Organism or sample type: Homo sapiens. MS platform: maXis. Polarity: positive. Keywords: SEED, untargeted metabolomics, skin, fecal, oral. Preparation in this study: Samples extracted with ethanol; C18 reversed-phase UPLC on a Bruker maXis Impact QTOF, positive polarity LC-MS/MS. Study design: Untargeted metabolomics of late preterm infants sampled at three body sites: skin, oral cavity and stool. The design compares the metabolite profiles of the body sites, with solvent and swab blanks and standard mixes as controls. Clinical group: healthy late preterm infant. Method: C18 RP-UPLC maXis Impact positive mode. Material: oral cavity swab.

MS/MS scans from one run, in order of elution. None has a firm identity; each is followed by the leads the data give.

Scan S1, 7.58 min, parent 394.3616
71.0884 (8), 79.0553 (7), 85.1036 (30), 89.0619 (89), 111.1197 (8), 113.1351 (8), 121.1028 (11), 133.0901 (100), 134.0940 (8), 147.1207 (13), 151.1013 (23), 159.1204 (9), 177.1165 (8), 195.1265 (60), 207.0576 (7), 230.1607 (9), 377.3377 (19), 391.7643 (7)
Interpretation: Mass differences fit NH3 to 377.3377. By mass alone: 121.1028 C9H13+, 79.0553 C6H7+. No confident formula. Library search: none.

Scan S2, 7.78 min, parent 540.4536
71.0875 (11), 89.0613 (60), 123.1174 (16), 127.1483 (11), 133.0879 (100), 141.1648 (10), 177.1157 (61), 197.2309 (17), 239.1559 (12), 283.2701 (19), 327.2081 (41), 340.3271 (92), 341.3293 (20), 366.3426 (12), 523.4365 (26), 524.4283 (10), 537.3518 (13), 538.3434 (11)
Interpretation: Ion formula probably C28H62NO8+. This scan alone may not settle the call.

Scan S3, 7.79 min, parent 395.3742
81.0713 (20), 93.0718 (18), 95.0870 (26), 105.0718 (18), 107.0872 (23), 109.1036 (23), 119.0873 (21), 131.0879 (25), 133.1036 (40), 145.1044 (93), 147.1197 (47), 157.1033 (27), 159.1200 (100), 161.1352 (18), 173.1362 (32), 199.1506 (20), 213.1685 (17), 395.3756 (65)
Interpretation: By mass alone: 107.0872 C8H11+, 95.0870 C7H11+, 93.0718 C7H9+, 81.0713 C6H9+. No confident formula. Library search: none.

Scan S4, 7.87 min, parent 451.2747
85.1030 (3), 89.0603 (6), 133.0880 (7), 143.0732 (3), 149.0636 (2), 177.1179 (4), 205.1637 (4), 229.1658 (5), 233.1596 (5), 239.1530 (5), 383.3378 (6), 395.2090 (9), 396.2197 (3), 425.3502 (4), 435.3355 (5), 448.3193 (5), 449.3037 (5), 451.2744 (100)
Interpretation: Mass differences fit C4H8 to 395.2090. By mass alone: 89.0603 C4H9O2+, 85.1030 C6H13+. Commonly read as 89.0603 (polyethylene glycol unit), though other structures fit. No confident formula. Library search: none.

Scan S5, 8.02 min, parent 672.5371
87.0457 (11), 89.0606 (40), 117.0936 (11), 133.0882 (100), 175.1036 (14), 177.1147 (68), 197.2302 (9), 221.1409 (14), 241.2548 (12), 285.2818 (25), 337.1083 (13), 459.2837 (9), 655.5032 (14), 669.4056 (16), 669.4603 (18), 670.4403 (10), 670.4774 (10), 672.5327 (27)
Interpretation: Ion formula probably C38H74NO8+. This scan alone may not settle the call. Confidence 0.72.
Fragment ions: 87.0457: C4H7O2+; 241.2548: C16H33O+; 285.2818: C18H37O2+

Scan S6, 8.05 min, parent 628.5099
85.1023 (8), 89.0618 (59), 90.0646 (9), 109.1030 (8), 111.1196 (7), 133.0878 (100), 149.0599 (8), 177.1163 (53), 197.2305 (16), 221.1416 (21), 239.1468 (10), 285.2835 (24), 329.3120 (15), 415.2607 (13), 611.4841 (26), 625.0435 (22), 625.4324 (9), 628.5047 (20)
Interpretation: Mass differences fit NH3 to 611.4841. By mass alone: 109.1030 C8H13+, 89.0618 C4H9O2+, 85.1023 C6H13+. Commonly read as 89.0618 (polyethylene glycol unit), though other structures fit. No confident formula. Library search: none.

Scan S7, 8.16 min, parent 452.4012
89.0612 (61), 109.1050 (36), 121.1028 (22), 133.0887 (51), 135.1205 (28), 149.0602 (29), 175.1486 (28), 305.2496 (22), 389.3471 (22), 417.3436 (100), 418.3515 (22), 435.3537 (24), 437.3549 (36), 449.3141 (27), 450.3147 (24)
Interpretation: By mass alone: 121.1028 C9H13+, 89.0612 C4H9O2+. Commonly read as 89.0612 (polyethylene glycol unit), though other structures fit. No confident formula. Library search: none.

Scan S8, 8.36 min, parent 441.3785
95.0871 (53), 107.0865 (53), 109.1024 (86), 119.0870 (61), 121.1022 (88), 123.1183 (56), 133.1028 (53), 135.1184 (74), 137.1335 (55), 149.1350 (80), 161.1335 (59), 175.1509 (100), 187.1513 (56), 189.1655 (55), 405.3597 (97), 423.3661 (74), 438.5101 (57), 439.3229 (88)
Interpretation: C30H49O2+; most likely C30H48O2 as [M+H]+. No structure assigned. This scan alone may not settle the call. Confidence 0.72.
Fragment ions: 95.0871: C7H11+; 107.0865: C8H11+; 109.1024: C8H13+; 119.0870: C9H11+; 121.1022: C9H13+; 123.1183: C9H15+; 133.1028: C10H13+; 135.1184: C10H15+; 137.1335: C10H17+; 161.1335: C12H17+; 189.1655: C14H21+; 423.3661: C30H47O+ (H2O lost)
